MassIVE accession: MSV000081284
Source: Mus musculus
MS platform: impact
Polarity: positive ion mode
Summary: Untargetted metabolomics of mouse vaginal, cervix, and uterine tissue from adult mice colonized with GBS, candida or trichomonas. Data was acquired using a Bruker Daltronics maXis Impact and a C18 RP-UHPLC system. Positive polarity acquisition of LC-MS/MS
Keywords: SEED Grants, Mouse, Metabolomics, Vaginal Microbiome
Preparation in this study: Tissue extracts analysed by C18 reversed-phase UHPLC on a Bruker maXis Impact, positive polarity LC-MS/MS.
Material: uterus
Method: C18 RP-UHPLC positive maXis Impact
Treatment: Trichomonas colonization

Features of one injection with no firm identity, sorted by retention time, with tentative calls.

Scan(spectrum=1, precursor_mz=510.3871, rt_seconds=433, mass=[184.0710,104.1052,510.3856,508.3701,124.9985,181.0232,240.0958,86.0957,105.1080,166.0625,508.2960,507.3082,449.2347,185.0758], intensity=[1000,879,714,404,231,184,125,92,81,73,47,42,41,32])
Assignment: C26H57NO6P+; most likely C26H56NO6P as [M+H]+. No structure assigned. Likely class: Glycerophospholipids.
Peak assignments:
510.3856 = C26H57NO6P+ precursor
240.0958 = C8H19NO5P+
184.0710 = C5H15NO4P+
181.0232 = C5H10O5P+
124.9985 = C2H6O4P+
104.1052 = C5H14NO+
86.0957 = C5H12N+

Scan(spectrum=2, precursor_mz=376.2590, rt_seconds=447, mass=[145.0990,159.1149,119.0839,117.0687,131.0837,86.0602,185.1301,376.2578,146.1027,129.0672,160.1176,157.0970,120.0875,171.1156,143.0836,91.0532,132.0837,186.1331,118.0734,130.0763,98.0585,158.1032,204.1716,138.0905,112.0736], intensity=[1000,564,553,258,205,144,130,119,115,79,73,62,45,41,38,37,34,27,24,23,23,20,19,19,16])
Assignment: C26H34NO+; most likely C26H33NO as [M+H]+. No structure assigned.
Peak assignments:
376.2578 = C26H34NO+ precursor
185.1301 = C14H17+
171.1156 = C13H15+
159.1149 = C12H15+
145.0990 = C11H13+
131.0837 = C10H11+
119.0839 = C9H11+
117.0687 = C9H9+
86.0602 = C4H8NO+

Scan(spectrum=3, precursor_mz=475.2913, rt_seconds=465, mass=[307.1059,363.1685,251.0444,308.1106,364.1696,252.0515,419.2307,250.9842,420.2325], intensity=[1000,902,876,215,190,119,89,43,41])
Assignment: [M+H]+ of C28H43O4P; best candidate, uncertain: bis(2,4-ditert-butylphenyl) hydrogen phosphate, CC(C)(C)c1ccc(OP(=O)(O)Oc2ccc(C(C)(C)C)cc2C(C)(C)C)c(C(C)(C)C)c1. Likely class: Organic phosphoric acids and derivatives.
Candidates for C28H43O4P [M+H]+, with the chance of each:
bis(2,4-ditert-butylphenyl) hydrogen phosphate, CC(C)(C)c1ccc(OP(=O)(O)Oc2ccc(C(C)(C)C)cc2C(C)(C)C)c(C(C)(C)C)c1: 58%
other: 42%
Peak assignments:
419.2307 = C24H36O4P+ (C4H8 lost)
363.1685 = C20H28O4P+
307.1059 = C16H20O4P+
251.0444 = C12H12O4P+

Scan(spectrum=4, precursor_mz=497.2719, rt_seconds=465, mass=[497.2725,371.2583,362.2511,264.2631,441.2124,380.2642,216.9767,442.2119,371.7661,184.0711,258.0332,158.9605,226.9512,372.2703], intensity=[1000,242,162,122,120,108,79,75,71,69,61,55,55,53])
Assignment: [M+H]+ of C24H40N4O5S; best candidate, uncertain: Cc1c(C)c(S(=O)(=O)NC(N)=NCCCC(N)C(=O)OC(C)(C)C)c(C)c2c1OC(C)(C)CC2. A better scan would help confirm this.
Candidates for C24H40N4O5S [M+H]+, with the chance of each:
Cc1c(C)c(S(=O)(=O)NC(N)=NCCCC(N)C(=O)OC(C)(C)C)c(C)c2c1OC(C)(C)CC2: 51%
other: 49%
Peak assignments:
497.2725 = C24H41N4O5S+ precursor
441.2124 = C20H33N4O5S+ (C4H8 lost)
371.2583 = C21H39O3S+
362.2511 = C22H36NOS+
184.0711 = C7H10N3O3+

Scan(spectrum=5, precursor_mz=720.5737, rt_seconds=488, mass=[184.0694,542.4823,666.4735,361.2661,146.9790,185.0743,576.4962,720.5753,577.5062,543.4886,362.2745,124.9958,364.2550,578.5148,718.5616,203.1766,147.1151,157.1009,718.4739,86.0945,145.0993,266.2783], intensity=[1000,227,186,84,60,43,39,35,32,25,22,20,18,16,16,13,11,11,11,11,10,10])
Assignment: Best ion formula, uncertain: C39H80N2O7P+. What was isolated is the M+1 isotope of that ion.

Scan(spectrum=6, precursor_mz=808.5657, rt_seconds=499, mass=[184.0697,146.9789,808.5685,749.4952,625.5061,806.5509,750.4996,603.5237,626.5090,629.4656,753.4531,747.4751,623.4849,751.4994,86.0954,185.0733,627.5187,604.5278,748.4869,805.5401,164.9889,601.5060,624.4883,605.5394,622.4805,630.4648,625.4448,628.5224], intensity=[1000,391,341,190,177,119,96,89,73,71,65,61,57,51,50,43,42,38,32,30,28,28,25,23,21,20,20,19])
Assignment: Best ion formula, uncertain: C46H81NO8P+. What was isolated is the M+2 isotope of that ion.

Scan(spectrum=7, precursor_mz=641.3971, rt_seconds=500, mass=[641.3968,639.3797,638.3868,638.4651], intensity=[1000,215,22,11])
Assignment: Best ion formula, uncertain: C36H58NaO8+. A better scan would help confirm this.

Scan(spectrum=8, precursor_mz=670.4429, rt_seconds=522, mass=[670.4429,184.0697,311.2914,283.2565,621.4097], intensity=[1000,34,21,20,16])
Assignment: Best ion formula, uncertain: C36H65NO8P+. A better scan would help confirm this.
Peak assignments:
670.4429 = C36H65NO8P+ precursor
311.2914 = C20H39O2+

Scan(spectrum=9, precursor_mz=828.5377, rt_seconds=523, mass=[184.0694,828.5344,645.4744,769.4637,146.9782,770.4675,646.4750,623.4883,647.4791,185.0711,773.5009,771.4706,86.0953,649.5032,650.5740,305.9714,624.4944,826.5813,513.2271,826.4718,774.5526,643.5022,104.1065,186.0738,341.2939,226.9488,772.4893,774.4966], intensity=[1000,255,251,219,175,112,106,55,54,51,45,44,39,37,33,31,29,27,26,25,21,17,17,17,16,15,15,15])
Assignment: Best ion formula, uncertain: C46H80NNaO8P+. A better scan would help confirm this.
Peak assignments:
770.4675 = C42H70NNaO8P+ (C4H10 lost)

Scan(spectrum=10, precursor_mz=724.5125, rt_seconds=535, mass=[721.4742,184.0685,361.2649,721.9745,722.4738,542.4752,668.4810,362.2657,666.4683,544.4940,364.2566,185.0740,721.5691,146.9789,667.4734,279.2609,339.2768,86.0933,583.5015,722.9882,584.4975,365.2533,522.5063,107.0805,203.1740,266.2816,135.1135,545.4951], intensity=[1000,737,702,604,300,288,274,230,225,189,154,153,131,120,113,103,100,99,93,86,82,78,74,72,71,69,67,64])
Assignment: Best ion formula, uncertain: C39H76NNaO7P+. Another ion of the same compound would help confirm this.

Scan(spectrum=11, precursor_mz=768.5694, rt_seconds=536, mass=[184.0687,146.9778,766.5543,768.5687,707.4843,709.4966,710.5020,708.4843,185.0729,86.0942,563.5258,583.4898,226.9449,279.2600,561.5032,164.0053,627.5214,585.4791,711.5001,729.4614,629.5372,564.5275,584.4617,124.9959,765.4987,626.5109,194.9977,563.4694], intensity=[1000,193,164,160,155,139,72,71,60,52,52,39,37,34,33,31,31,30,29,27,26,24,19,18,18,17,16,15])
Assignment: Mass differences fit C3H9N to 709.4966. Fragments with one fitting formula: 86.0942 C5H12N+.

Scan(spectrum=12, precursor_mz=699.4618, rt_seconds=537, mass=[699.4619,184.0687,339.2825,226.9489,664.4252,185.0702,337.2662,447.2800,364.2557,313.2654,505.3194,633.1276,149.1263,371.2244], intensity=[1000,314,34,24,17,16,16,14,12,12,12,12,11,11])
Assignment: Best ion formula, uncertain: C37H68N2O8P+. A better scan would help confirm this.

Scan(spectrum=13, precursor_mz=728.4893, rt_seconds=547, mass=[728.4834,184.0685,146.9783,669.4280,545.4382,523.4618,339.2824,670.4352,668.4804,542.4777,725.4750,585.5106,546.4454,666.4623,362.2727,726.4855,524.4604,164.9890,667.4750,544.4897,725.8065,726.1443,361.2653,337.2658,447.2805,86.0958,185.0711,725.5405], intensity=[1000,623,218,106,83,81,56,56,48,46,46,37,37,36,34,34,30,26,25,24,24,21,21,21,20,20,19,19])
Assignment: Best ion formula, uncertain: C39H71NO9P+. A better scan would help confirm this.

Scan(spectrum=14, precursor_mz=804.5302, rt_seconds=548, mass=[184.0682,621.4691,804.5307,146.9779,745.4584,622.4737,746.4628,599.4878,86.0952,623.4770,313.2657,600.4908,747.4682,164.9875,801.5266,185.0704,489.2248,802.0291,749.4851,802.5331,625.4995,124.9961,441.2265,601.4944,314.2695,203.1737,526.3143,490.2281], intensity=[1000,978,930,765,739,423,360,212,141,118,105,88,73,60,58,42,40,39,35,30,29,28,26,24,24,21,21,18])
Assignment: Mass differences fit C3H9N to 745.4584. Fragments with one fitting formula: 86.0952 C5H12N+.

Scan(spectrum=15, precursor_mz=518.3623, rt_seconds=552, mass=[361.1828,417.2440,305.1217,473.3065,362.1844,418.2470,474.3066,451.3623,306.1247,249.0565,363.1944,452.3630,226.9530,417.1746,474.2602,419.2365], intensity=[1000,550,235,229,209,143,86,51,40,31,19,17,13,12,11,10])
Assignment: Mass differences fit C2H7N to 473.3065. Ranked ion formulas (unconfirmed): C31H52NO3S+ (83% of fragment height).

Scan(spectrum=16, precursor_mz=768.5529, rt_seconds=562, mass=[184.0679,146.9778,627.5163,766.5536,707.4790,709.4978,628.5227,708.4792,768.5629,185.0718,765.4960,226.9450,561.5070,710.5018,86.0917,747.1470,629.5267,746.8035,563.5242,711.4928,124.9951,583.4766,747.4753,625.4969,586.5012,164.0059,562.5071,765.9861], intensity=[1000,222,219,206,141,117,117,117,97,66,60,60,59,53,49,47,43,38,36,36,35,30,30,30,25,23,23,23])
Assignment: Best ion formula, uncertain: C43H79NO8P+. A better scan would help confirm this. Much of the strong signal is not assigned to this ion.

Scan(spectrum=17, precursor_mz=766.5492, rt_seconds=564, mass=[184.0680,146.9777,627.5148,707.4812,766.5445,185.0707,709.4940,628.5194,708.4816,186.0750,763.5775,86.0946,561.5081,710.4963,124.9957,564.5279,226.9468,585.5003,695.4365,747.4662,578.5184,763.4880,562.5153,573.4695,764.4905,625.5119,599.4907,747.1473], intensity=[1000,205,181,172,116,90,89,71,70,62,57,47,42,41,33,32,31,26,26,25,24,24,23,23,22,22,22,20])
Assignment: Best ion formula, uncertain: C40H81NO10P+. A better scan would help confirm this.

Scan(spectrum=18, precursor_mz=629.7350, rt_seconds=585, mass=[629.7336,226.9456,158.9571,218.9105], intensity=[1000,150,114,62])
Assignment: Likely inorganic or metal-containing ion.

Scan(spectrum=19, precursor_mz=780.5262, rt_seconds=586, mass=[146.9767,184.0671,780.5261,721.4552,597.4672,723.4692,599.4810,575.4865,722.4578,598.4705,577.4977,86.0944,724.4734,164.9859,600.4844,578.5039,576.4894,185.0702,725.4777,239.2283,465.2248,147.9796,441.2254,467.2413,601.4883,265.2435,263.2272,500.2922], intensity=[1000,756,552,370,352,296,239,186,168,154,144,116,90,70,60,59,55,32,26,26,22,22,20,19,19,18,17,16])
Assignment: Mass differences fit C3H9N to 721.4552. Fragments with one fitting formula: 86.0944 C5H12N+.
